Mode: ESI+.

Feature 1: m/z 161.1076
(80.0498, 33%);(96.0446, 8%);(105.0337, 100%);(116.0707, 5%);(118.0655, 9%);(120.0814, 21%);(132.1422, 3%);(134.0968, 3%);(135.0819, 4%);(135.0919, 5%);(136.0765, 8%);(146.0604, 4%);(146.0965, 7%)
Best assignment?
Ion formula probably C10H13N2+. Much of the strong signal is not assigned to this ion. Retention 100 s.

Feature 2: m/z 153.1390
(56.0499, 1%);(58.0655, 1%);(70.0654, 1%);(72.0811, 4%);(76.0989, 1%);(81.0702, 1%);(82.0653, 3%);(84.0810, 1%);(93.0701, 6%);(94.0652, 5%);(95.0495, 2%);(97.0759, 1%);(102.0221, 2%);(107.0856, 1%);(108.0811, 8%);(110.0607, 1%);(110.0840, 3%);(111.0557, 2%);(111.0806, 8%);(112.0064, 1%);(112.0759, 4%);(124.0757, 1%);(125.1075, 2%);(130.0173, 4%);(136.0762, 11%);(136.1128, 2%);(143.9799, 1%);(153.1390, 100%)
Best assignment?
Composition C9H17N2+; not identified further. Retention 101 s.

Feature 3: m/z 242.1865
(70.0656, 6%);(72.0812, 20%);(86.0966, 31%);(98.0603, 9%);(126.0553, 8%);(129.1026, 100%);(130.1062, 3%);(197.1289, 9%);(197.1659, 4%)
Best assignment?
Composition C12H24N3O2+; not identified further. Class: Carboxylic acids and derivatives. This scan alone may not settle the call. Confidence 0.96. Retention 101 s.
Annotated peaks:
197.1289: C10H17N2O2+ (loss of C2H7N)
129.1026: C6H13N2O+ (loss of C6H11NO)
126.0553: C6H8NO2+ (loss of C6H16N2)
98.0603: C5H8NO+ (loss of C7H16N2O)
86.0966: C5H12N+ (loss of C7H12N2O2)
72.0812: C4H10N+ (loss of C8H14N2O2)
70.0656: C4H8N+ (loss of C8H16N2O2)

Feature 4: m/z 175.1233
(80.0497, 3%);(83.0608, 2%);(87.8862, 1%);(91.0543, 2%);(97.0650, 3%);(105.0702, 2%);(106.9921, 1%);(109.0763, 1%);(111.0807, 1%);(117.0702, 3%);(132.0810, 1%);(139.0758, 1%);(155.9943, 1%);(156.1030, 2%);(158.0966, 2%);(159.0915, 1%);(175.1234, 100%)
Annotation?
Composition C11H15N2+; not identified further. Confidence 0.93. Retention 103 s.
Annotated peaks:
175.1234: C11H15N2+ (precursor)
159.0915: C10H11N2+ (loss of CH4)
158.0966: C11H12N+ (loss of NH3)
132.0810: C9H10N+ (loss of C2H5N)
117.0702: C9H9+ (loss of C2H6N2)
109.0763: C6H9N2+ (loss of C5H6)
105.0702: C8H9+ (loss of C3H6N2)
91.0543: C7H7+ (loss of C4H8N2)
83.0608: C4H7N2+ (loss of C7H8)
80.0497: C5H6N+ (loss of C6H9N)

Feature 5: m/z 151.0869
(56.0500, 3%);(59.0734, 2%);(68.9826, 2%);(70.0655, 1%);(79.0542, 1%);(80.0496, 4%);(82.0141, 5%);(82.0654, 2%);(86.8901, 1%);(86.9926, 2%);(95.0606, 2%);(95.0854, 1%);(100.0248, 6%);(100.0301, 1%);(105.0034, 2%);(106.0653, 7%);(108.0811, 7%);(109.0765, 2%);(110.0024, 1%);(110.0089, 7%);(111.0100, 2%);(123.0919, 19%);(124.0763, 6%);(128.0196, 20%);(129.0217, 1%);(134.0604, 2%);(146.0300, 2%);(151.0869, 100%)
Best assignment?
Composition C8H11N2O+; not identified further. Confidence 0.97. Retention 105 s.
Annotated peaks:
151.0869: C8H11N2O+ (precursor)
134.0604: C8H8NO+ (loss of NH3)
124.0763: C7H10NO+ (loss of HCN)
123.0919: C7H11N2+ (loss of CO)
109.0765: C6H9N2+ (loss of C2H2O)
108.0811: C7H10N+ (loss of HNCO)
106.0653: C7H8N+ (loss of CH3NO)
95.0854: C7H11+ (loss of CN2O)
95.0606: C5H7N2+ (loss of C3H4O)
82.0654: C5H8N+ (loss of C3H3NO)
80.0496: C5H6N+ (loss of C3H5NO)
79.0542: C6H7+ (loss of C2H4N2O)
70.0655: C4H8N+ (loss of C4H3NO)
56.0500: C3H6N+ (loss of C5H5NO)

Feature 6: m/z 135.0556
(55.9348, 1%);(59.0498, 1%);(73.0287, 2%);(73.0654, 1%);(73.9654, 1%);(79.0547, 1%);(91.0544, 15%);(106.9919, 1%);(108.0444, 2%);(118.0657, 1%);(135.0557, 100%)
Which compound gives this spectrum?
Composition C7H7N2O+; not identified further. Retention 106 s.

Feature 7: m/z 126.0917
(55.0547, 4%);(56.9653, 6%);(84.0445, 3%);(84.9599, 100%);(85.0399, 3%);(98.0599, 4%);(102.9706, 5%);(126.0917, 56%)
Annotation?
Composition C7H12NO+; not identified further. This scan alone may not settle the call. Much of the strong signal is not assigned to this ion. Retention 107 s.

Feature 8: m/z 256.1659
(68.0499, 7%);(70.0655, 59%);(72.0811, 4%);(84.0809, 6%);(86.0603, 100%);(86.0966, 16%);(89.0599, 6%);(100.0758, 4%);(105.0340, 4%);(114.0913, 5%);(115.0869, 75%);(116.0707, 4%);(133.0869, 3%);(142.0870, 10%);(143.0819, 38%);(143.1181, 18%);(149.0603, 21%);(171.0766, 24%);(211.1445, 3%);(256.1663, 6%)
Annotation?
Ion formula probably C12H22N3O3+. Class: Carboxylic acids and derivatives. Confidence 0.82. Retention 109 s.
Annotated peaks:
256.1663: C12H22N3O3+ (precursor)
171.0766: C7H11N2O3+ (loss of C5H11N)
149.0603: C9H9O2+ (loss of C3H13N3O)
143.1181: C7H15N2O+ (loss of C5H7NO2)
143.0819: C6H11N2O2+ (loss of C6H11NO)
142.0870: C7H12NO2+ (loss of C5H10N2O)
116.0707: C5H10NO2+ (loss of C7H12N2O)
115.0869: C5H11N2O+ (loss of C7H11NO2)
114.0913: C6H12NO+ (loss of C6H10N2O2)
86.0966: C5H12N+ (loss of C7H10N2O3)
86.0603: C4H8NO+ (loss of C8H14N2O2)
84.0809: C5H10N+ (loss of C7H12N2O3)
72.0811: C4H10N+ (loss of C8H12N2O3)
70.0655: C4H8N+ (loss of C8H14N2O3)
68.0499: C4H6N+ (loss of C8H16N2O3)

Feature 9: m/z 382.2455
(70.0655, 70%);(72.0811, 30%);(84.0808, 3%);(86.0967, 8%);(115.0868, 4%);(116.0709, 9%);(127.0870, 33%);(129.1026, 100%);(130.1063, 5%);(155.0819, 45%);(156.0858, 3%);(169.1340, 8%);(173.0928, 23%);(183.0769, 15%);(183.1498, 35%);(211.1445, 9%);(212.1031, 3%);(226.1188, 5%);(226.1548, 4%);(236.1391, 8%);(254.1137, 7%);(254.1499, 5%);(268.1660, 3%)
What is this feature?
Ion C18H32N5O4+, likely [M+H]+ of C18H31N5O4; structure open. Confidence 0.72. Retention 110 s.
Annotated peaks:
254.1499: C12H20N3O3+ (loss of C6H12N2O)
254.1137: C11H16N3O4+ (loss of C7H16N2)
236.1391: C12H18N3O2+ (loss of C6H14N2O2)
226.1548: C11H20N3O2+ (loss of C7H12N2O2)
226.1188: C10H16N3O3+ (loss of C8H16N2O)
211.1445: C11H19N2O2+ (loss of C7H13N3O2)
183.1498: C10H19N2O+ (loss of C8H13N3O3)
183.0769: C8H11N2O3+ (loss of C10H21N3O)
173.0928: C7H13N2O3+
169.1340: C9H17N2O+
155.0819: C7H11N2O2+
129.1026: C6H13N2O+
127.0870: C6H11N2O+
116.0709: C5H10NO2+
115.0868: C5H11N2O+
86.0967: C5H12N+
72.0811: C4H10N+
70.0655: C4H8N+

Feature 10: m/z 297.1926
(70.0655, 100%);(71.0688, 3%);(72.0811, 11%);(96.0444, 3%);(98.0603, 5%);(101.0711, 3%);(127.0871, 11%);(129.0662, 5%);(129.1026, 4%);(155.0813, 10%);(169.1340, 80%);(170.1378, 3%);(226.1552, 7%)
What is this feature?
Ion formula probably C14H25N4O3+. Confidence 0.77. Retention 112 s.
Annotated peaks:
226.1552: C11H20N3O2+ (loss of C3H5NO)
169.1340: C9H17N2O+ (loss of C5H8N2O2)
155.0813: C7H11N2O2+ (loss of C7H14N2O)
129.1026: C6H13N2O+ (loss of C8H12N2O2)
129.0662: C5H9N2O2+ (loss of C9H16N2O)
127.0871: C6H11N2O+ (loss of C8H14N2O2)
98.0603: C5H8NO+ (loss of C9H17N3O2)
72.0811: C4H10N+
70.0655: C4H8N+

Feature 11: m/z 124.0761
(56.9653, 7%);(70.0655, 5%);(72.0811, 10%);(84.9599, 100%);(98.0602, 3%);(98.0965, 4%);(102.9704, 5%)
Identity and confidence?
Ion formula probably C7H10NO+. This scan alone may not settle the call. Much of the strong signal is not assigned to this ion. Retention 112 s.

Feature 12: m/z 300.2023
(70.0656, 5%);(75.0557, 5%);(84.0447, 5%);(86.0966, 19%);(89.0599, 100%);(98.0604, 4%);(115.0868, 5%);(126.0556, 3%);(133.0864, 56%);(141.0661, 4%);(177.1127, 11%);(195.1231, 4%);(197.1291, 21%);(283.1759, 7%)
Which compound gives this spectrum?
Likely Hexaethylene glycol, OCCOCCOCCOCCOCCOCCO (C12H26O7, [M+NH4]+). Confidence 0.71. Retention 113 s.
Possible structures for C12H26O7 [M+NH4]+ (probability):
Hexaethylene glycol, OCCOCCOCCOCCOCCOCCO, p=71%
something else, p=29%
Annotated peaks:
283.1759: C12H27O7+ (loss of NH3)
133.0864: C6H13O3+ (loss of C6H17NO4)
89.0599: C4H9O2+

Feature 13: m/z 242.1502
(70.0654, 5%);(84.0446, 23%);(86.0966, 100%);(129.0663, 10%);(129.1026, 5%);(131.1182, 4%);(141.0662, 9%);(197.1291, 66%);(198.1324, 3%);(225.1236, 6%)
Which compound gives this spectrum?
Tentatively CC(C)CC1NC(=O)C(CCC(N)=O)NC1=O or a related isomer (C11H19N3O3, [M+H]+). Class: Carboxylic acids and derivatives. Confidence 0.51. Retention 114 s.
Possible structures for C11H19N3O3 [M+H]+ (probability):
CC(C)CC1NC(=O)C(CCC(N)=O)NC1=O, p=51%
CC(C)CC(NC(=O)C1CCC(=O)N1)C(N)=O, p=14%
something else, p=35%
Annotated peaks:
225.1236: C11H17N2O3+ (loss of NH3)
197.1291: C10H17N2O2+ (loss of CH3NO)
141.0662: C6H9N2O2+ (loss of C5H11NO)
129.1026: C6H13N2O+ (loss of C5H7NO2)
129.0663: C5H9N2O2+ (loss of C6H11NO)
86.0966: C5H12N+ (loss of C6H8N2O3)
84.0446: C4H6NO+ (loss of C7H14N2O2)
70.0654: C4H8N+ (loss of C7H12N2O3)

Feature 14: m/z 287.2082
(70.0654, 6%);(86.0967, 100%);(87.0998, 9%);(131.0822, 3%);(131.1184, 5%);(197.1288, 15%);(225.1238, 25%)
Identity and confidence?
Low-mass fragments fit 131.1184 C6H15N2O+, 86.0967 C5H12N+, 70.0654 C4H8N+. Possible markers: 86.0967 (leucine or isoleucine immonium). Candidate ion formulas, none certain: C13H27N4O3+ (score 0.31, explains 80%). Retention 116 s.

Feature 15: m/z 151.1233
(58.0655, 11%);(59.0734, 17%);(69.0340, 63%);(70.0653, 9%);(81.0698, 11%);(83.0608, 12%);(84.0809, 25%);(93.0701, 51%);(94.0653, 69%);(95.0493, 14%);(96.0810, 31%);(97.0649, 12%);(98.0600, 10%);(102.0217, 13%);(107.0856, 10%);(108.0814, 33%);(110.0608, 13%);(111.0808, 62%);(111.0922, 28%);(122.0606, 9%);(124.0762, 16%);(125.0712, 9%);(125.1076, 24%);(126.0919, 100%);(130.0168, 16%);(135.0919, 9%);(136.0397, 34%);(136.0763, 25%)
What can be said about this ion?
Ion formula probably C9H15N2+. This scan alone may not settle the call. Much of the strong signal is not assigned to this ion. Retention 117 s.

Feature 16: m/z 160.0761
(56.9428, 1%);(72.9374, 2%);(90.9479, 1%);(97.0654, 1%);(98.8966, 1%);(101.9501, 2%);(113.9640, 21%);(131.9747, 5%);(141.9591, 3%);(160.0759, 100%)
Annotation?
Ion formula probably C10H10NO+. This scan alone may not settle the call. Retention 117 s.

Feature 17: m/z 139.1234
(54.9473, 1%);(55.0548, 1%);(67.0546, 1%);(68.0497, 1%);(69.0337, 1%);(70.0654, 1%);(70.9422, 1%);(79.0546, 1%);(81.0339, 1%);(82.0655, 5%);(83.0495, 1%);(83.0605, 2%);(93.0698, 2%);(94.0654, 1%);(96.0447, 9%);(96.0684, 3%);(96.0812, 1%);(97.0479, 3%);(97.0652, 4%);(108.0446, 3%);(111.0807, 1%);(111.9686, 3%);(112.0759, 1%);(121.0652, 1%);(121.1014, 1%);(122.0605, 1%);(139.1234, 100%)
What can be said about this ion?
Ion C8H15N2+, likely [M+H]+ of C8H14N2; structure open. Retention 119 s.

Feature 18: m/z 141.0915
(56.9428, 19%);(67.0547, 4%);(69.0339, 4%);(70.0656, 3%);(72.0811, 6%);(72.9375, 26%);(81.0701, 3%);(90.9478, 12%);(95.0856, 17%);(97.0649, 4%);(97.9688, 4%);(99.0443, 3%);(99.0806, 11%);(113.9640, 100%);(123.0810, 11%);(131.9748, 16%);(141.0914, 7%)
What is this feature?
Ion C8H13O2+, likely [M+H]+ of C8H12O2; structure open. Much of the strong signal is not assigned to this ion. Retention 121 s.

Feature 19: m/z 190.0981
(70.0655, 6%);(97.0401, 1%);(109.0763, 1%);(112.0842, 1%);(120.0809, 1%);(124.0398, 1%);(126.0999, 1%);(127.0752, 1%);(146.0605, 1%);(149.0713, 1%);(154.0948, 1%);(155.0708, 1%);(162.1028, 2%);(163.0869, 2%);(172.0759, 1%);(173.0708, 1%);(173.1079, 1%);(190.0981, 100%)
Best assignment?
Ion formula probably C10H12N3O+. Confidence 0.72. Retention 122 s.
Annotated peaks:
190.0981: C10H12N3O+ (precursor)
173.0708: C10H9N2O+ (loss of NH3)
163.0869: C9H11N2O+ (loss of HCN)
162.1028: C9H12N3+ (loss of CO)
149.0713: C8H9N2O+ (loss of C2H3N)
146.0605: C9H8NO+ (loss of CH4N2)
120.0809: C8H10N+ (loss of C2H2N2O)
109.0763: C6H9N2+ (loss of C4H3NO)
97.0401: C4H5N2O+ (loss of C6H7N)
70.0655: C4H8N+ (loss of C6H4N2O)

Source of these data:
Organism: Homo sapiens
Mass spectrometer: Q Exactive
Treatment: hydrogen peroxide bleaching
Method: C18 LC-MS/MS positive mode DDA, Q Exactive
Material: tooth crown (enamel and dentin)
Title: phase 3 300 human teeth samples
